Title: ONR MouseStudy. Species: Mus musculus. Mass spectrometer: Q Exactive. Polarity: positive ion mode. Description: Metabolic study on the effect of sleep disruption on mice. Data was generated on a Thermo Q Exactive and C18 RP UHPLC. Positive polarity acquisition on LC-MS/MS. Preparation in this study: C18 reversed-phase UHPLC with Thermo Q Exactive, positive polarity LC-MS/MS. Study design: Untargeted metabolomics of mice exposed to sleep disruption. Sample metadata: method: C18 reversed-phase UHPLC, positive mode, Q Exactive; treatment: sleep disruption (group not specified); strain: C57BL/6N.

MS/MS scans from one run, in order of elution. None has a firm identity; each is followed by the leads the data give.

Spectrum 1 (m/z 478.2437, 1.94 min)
146.0600;67(C9H8NO+) 147.0635;6 192.0654;100(C10H10NO3+) 193.0689;10 269.1744;16(C15H25O4+).
Call: Best ion formula, uncertain: C25H36NO8+. Confidence 0.61.

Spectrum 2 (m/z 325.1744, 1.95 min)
55.0547;3(C4H7+) 70.0655;9(C4H8N+) 72.0812;4(C4H10N+) 84.0809;10(C5H10N+) 86.0966;7(C5H12N+) 101.0597;3(C5H9O2+) 110.0713;5 116.0709;5(C5H10NO2+) 162.0550;19(C9H8NO2+ loss of C7H17NO3) 163.0586;21 166.0865;6(C9H12NO2+ loss of C7H13NO3) 180.0649;3(C9H10NO3+ loss of C7H15NO2) 181.0966;3(C9H13N2O2+ loss of C7H12O3) 207.1131;9(C11H15N2O2+ loss of C5H10O3) 225.1234;10(C11H17N2O3+ loss of C5H8O2) 306.1819;3 307.1617;4 325.1757;100(C16H25N2O5+ precursor).
Call: Best ion formula, uncertain: C16H25N2O5+. A better scan would help confirm this. Confidence 0.75.

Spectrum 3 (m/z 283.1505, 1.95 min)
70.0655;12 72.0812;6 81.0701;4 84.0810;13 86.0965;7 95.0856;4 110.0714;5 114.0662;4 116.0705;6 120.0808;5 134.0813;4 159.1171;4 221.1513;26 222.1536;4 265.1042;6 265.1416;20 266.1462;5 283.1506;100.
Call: By mass alone: 159.1171 C12H15+, 134.0813 C5H12NO3+, 116.0705 C5H10NO2+, 95.0856 C7H11+, 86.0965 C5H12N+, 84.0810 C5H10N+, 81.0701 C6H9+, 72.0812 C4H10N+, 70.0655 C4H8N+. Commonly read as 86.0965 (leucine or isoleucine immonium), 84.0810 (lysine or pipecolate immonium), 70.0655 (proline immonium), though other structures fit.

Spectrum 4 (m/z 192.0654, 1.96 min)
146.0601;100(C9H8NO+ loss of CH2O2) 147.0634;11 192.0655;10(C10H10NO3+ precursor).
Call: [M+H]+ of C10H9NO3; best candidate, uncertain: 5-hydroxyindole-3-acetic acid, O=C(O)Cc1c[nH]c2ccc(O)cc12. Confidence 0.52.
Chance of each structure for C10H9NO3 [M+H]+: 5-hydroxyindole-3-acetic acid, O=C(O)Cc1c[nH]c2ccc(O)cc12 (0.52) | (2-oxo-2,3-dihydro-1H-indol-3-yl)acetic acid, O=C(O)CC1C(O)=Nc2ccccc21 (0.04) | not listed (0.44)

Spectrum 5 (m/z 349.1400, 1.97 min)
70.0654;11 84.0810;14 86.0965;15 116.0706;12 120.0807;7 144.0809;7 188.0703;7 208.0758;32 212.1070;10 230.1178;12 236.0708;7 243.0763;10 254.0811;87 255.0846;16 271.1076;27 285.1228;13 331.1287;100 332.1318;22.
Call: Precursor loses H2O to 331.1287, CH2O2 + H2O to 285.1228. Tentative formulas, best first: C17H21N2O6+ 0.72. If right, neutral C17H20N2O6, [M+H]+. If C17H21N2O6+: peaks explained: 331.1287 C17H19N2O5+, 285.1228 C16H17N2O3+, 271.1076 C15H15N2O3+, 254.0811 C15H12NO3+, 243.0763 C13H11N2O3+, 236.0708 C15H10NO2+, 230.1178 C14H16NO2+, 212.1070 C14H14NO+, 208.0758 C14H10NO+, 188.0703 C11H10NO2+, 144.0809 C10H10N+, 120.0807 C8H10N+, 116.0706 C5H10NO2+, 86.0965 C5H12N+, 84.0810 C5H10N+, 70.0654 C4H8N+.

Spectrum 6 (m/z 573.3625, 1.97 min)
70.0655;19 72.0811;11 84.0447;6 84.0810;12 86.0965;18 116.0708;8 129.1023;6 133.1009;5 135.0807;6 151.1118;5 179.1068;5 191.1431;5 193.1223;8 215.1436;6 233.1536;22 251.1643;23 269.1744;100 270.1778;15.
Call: By mass alone: 135.0807 C9H11O+, 116.0708 C5H10NO2+, 86.0965 C5H12N+, 84.0810 C5H10N+, 84.0447 C4H6NO+, 72.0811 C4H10N+, 70.0655 C4H8N+. Commonly read as 86.0965 (leucine or isoleucine immonium), 70.0655 (proline immonium), though other structures fit.

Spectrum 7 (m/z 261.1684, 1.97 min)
56.0500;8 74.0603;100 84.0809;5 105.0698;6(C8H9+ loss of C5H16O5) 107.0855;13(C8H11+ loss of C5H14O5) 119.0855;14(C9H11+ loss of C4H14O5) 120.0808;5 121.1012;9 135.1169;6(C10H15+ loss of C3H10O5) 151.0754;6 155.0703;8 161.1326;37(C12H17+ loss of CH8O5) 162.1358;6 179.1430;8(C12H19O+ loss of CH6O4) 189.1273;9(C13H17O+ loss of H8O4) 207.1380;32(C13H19O2+ loss of 3 H2O) 208.1415;5 225.1487;20(C13H21O3+ loss of 2 H2O).
Call: Likely formula C13H24O5 ([M+H]+, ion C13H25O5+). Confidence 0.94.

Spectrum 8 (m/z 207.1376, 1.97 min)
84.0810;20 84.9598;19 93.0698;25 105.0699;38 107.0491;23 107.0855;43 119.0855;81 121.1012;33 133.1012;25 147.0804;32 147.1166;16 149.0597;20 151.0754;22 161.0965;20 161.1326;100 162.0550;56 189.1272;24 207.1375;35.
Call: Precursor loses H2O to 189.1272, CH2O2 to 161.1326, C2H6O to 161.0965, C4H8 to 151.0754. By mass alone: 161.1326 C12H17+, 147.1166 C11H15+, 119.0855 C9H11+, 107.0855 C8H11+, 105.0699 C8H9+, 93.0698 C7H9+, 84.0810 C5H10N+. Commonly read as 84.0810 (lysine or pipecolate immonium), though other structures fit.

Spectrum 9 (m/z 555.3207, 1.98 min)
70.0655;16(C4H8N+) 72.0811;9(C4H10N+) 84.0810;12(C5H10N+) 86.0966;11(C5H12N+) 100.0757;100(C5H10NO+) 110.0713;5(C5H8N3+) 116.0707;9(C5H10NO2+) 129.1020;6(C6H13N2O+) 155.1180;14(C8H15N2O+) 162.0552;15(C9H8NO2+) 171.1496;12(C9H19N2O+) 213.1240;5(C10H17N2O3+) 225.0909;7(C15H13O2+) 261.1232;10(C14H17N2O3+) 421.2129;7(C25H29N2O4+ loss of C5H14N2O2) 537.3074;18(C30H41N4O5+ loss of H2O) 538.3113;9 555.3181;45(C30H43N4O6+ precursor).
Call: Best ion formula, uncertain: C30H43N4O6+. A better scan would help confirm this. Confidence 0.70.

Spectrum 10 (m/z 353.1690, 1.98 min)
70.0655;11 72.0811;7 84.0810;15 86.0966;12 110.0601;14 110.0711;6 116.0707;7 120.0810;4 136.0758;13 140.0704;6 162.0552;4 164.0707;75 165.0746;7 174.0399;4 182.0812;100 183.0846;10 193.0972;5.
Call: By mass alone: 116.0707 C5H10NO2+, 110.0711 C5H8N3+, 86.0966 C5H12N+, 84.0810 C5H10N+, 72.0811 C4H10N+, 70.0655 C4H8N+.

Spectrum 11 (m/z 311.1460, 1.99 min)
70.0655;13(C4H8N+) 72.0811;9(C4H10N+) 84.0809;18(C5H10N+) 86.0965;9(C5H12N+) 107.0492;7(C7H7O+) 110.0713;8(C5H8N3+) 114.0664;4(C4H8N3O+ loss of C8H11N3O3) 116.0706;7(C5H10NO2+ loss of C7H9N5O2) 120.0810;6(C8H10N+ loss of C4H9N5O4) 129.1019;3(C6H13N2O+ loss of C6H6N4O3) 130.0862;4(C6H12NO2+ loss of C6H7N5O2) 152.0816;4(C7H10N3O+ loss of C5H9N3O3) 173.0600;5 180.0764;3(C8H10N3O2+ loss of C4H9N3O2) 248.0231;6 266.0326;6 293.1351;6(C12H17N6O3+ loss of H2O) 311.1452;100(C12H19N6O4+ precursor).
Call: Best ion formula, uncertain: C12H19N6O4+. This spectrum alone may not be enough to confirm it. Confidence 0.70.
Chance of each structure for C6H9N3O2 [2M+H]+: histidine, NC(Cc1c[nH]cn1)C(=O)O (0.30) | not listed (0.70)

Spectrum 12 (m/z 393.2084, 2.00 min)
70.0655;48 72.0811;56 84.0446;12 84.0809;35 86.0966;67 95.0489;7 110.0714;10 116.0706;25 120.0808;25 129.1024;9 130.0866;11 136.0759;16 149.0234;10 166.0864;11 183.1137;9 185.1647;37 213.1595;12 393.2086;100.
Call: By mass alone: 130.0866 C6H12NO2+, 120.0808 C8H10N+, 116.0706 C5H10NO2+, 86.0966 C5H12N+, 84.0809 C5H10N+, 84.0446 C4H6NO+, 72.0811 C4H10N+, 70.0655 C4H8N+. Commonly read as 120.0808 (phenylalanine immonium), 86.0966 (leucine or isoleucine immonium), 84.0809 (lysine or pipecolate immonium), though other structures fit.

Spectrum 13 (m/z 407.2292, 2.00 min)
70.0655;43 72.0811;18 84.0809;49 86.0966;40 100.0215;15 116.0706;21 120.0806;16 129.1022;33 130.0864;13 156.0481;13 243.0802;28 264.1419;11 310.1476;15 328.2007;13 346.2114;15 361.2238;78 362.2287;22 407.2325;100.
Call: Precursor loses CH2O2 to 361.2238. By mass alone: 120.0806 C8H10N+, 116.0706 C5H10NO2+, 86.0966 C5H12N+, 84.0809 C5H10N+, 72.0811 C4H10N+, 70.0655 C4H8N+. Commonly read as 120.0806 (phenylalanine immonium), 86.0966 (leucine or isoleucine immonium), 84.0809 (lysine or pipecolate immonium), though other structures fit. Tentative formulas, best first: C20H31N4O5+ 0.10.

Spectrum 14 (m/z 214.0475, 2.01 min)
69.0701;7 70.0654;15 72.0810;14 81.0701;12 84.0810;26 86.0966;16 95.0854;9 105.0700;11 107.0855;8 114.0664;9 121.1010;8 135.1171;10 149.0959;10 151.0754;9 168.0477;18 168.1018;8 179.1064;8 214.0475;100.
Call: Best ion formula, uncertain: C10H9NNaO3+.

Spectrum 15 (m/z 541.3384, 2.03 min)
70.0655;13(C4H8N+) 72.0810;7(C4H10N+) 84.0809;15(C5H10N+) 86.0966;9(C5H12N+) 98.0966;9(C6H12N+) 112.1121;34(C7H14N+) 116.0704;7(C5H10NO2+) 129.1386;29(C7H17N2+) 151.0757;11(C9H11O2+) 155.1180;9(C8H15N2O+) 191.0703;100(C11H11O3+) 192.0739;10 206.1180;6(C12H16NO2+) 248.1281;20(C14H18NO3+) 319.2012;7(C18H27N2O3+) 362.2442;7(C20H32N3O3+ loss of C10H13NO2) 377.2549;12(C20H33N4O3+ loss of C10H12O2) 541.3390;71(C30H45N4O5+ precursor).
Call: Likely formula C30H44N4O5 ([M+H]+, ion C30H45N4O5+). Confidence 0.89.
